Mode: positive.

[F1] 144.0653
43.018 <14.21> [C2H3O+]
44.049 <19.92> [C2H6N+]
70.032 <15.80>
70.065 <15.86> [C4H8N+]
72.081 <100.00> [C4H10N+]
144.066 <35.52> [C6H10NO3+ (precursor)]
What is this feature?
Tentatively Trimethadione, CN1C(=O)OC(C)(C)C1=O (C6H9NO3, [M+H]+). Estimated probability 0.51. The spectrum may be mixed. Retention time: 1070 s. Energy setting: 50.
Ranked candidates for C6H9NO3 [M+H]+: Trimethadione, CN1C(=O)OC(C)(C)C1=O, p=51% | 3-amino-3,4-dimethyloxolane-2,5-dione, CC1C(=O)OC(=O)C1(C)N, p=5% | (4-oxoazetidin-2-yl) propanoate, CCC(=O)OC1CC(=O)N1, p=4% | something else, p=40%

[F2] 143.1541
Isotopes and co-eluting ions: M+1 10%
41.355 <10.13>
41.480 <11.13>
41.625 <9.99>
47.509 <12.00>
49.613 <11.29>
55.054 <19.57> [C4H7+]
69.553 <11.74>
72.081 <77.20> [C4H10N+]
74.412 <10.19>
100.112 <100.00> [C6H14N+]
113.609 <10.24>
120.554 <10.94>
123.667 <12.70>
Identity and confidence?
Ion formula C8H19N2+; adduct and structure open. Estimated probability 1.00. Retention time: 1070 s. Energy setting: 50.

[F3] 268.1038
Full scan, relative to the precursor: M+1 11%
51.275 <11.58>
81.692 <11.00>
93.987 <11.33>
136.062 <100.00> [C5H6N5+]
137.188 <10.33>
Which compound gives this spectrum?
Tentative composition C10H14N5O4+. This scan alone may not settle the call. Estimated probability 0.90. Retention time: 1070 s. Energy setting: 50.
Ranked candidates for C10H13N5O4 [M+H]+: 2-(hydroxymethyl)-5-(2-imino-1H-purin-9-yl)oxolane-3,4-diol, N=c1nc2c(c[nH]1)ncn2C1OC(CO)C(O)C1O, p=13% | Adenosine, Nc1ncnc2c1ncn2C1OC(CO)C(O)C1O, p=5% | 2-(6-aminopurin-9-yl)oxane-3,4,5-triol, Nc1ncnc2c1ncn2C1OCC(O)C(O)C1O, p=3% | something else, p=79%

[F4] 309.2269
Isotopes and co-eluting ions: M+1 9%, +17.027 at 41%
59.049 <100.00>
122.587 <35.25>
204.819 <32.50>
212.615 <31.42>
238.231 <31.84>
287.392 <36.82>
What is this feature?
Tentative composition C15H33O6+. Some main peaks are unassigned, so the spectrum may be mixed. Retention time: 1071 s. Energy setting: 50.

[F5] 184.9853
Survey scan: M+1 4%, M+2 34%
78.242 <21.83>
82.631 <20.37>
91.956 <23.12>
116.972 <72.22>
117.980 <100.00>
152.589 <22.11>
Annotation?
Likely inorganic or metal-containing ion. This scan alone may not settle the call. Estimated probability 0.78. Retention time: 1071 s. Energy setting: 50.

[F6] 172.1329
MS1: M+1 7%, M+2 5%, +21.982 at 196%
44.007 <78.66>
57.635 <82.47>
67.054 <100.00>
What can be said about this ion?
Ion formula C9H18NO2+; adduct and structure open. This scan alone may not settle the call. Some main peaks are unassigned, so the spectrum may be mixed. Retention time: 1071 s. Energy setting: 50.

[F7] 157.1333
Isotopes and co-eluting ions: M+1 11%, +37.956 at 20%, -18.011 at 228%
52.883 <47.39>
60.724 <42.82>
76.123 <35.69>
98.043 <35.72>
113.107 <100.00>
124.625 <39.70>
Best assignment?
Ion formula C8H17N2O+; adduct and structure open. This scan alone may not settle the call. Some main peaks are unassigned, so the spectrum may be mixed. Retention time: 1071 s. Energy setting: 50.

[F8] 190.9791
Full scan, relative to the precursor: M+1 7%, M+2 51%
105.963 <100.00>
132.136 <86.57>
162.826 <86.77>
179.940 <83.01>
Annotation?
Likely inorganic or metal-containing ion. Estimated probability 0.65. Retention time: 1071 s. Energy setting: 50.

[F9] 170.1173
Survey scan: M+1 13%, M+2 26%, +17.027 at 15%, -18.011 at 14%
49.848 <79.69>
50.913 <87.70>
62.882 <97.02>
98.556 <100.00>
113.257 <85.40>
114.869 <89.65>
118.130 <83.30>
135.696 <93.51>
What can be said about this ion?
Tentative composition C9H16NO2+. Some main peaks are unassigned, so the spectrum may be mixed. Retention time: 1071 s. Energy setting: 50.

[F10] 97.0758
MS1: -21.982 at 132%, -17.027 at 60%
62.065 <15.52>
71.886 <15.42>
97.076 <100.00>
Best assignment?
Tentative composition C5H9N2+. Possibly formed in the source. Retention time: 1072 s. Energy setting: 50.

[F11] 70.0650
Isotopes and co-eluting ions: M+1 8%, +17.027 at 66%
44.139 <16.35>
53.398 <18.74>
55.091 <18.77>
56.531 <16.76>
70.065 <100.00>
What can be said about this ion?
Tentative composition C4H8N+. Possibly formed in the source. Retention time: 1072 s. Energy setting: 50.

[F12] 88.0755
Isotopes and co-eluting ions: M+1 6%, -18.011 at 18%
40.114 <9.12>
40.901 <7.45>
43.018 <33.30> [C2H3O+]
67.400 <7.35>
70.065 <69.04> [C4H8N+]
88.076 <100.00> [C4H10NO+ (precursor)]
Best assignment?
C4H10NO+; most likely C4H9NO as [M+H]+. No structure assigned. Estimated probability 0.88. Retention time: 1072 s. Energy setting: 50.
Ranked candidates for C4H9NO [M+H]+: Dimethylacetamide, CC(=O)N(C)C, p=12% | 3-aminobutan-2-one, CC(=O)C(C)N, p=7% | pyrrolidin-3-ol, OC1CCNC1, p=4% | 2-(1-Aziridinyl)ethanol, OCCN1CC1, p=3% | something else, p=74%

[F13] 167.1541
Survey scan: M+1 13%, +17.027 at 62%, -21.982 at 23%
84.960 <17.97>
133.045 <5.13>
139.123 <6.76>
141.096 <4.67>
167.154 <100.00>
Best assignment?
Tentative composition C10H19N2+. This scan alone may not settle the call. Retention time: 1072 s. Energy setting: 50.

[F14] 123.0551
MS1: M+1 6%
76.094 <5.68>
80.049 <19.57> [C5H6N+]
89.492 <3.45>
123.055 <100.00> [C6H7N2O+ (precursor)]
What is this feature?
C6H7N2O+; most likely C6H6N2O as [M+H]+. No structure assigned. This scan alone may not settle the call. Estimated probability 0.80. Retention time: 1072 s. Energy setting: 50.
Ranked candidates for C6H6N2O [M+H]+: Nicotinamide, NC(=O)c1cccnc1, p=47% | Isonicotinamide, NC(=O)c1ccncc1, p=10% | something else, p=43%

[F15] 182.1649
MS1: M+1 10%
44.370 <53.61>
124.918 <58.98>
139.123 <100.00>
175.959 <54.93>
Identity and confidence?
Tentative composition C10H20N3+. Some main peaks are unassigned, so the spectrum may be mixed. Retention time: 1072 s. Energy setting: 50.

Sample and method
Mass spectrometer: Thermo Orbitrap Exploris 240
Run type: pooled QC
Run details: chromatography: HILIC; Atlantis Premier BEH Z-HILIC (100 x 2.1mm, 1.7um); material: Red blood cells
Title: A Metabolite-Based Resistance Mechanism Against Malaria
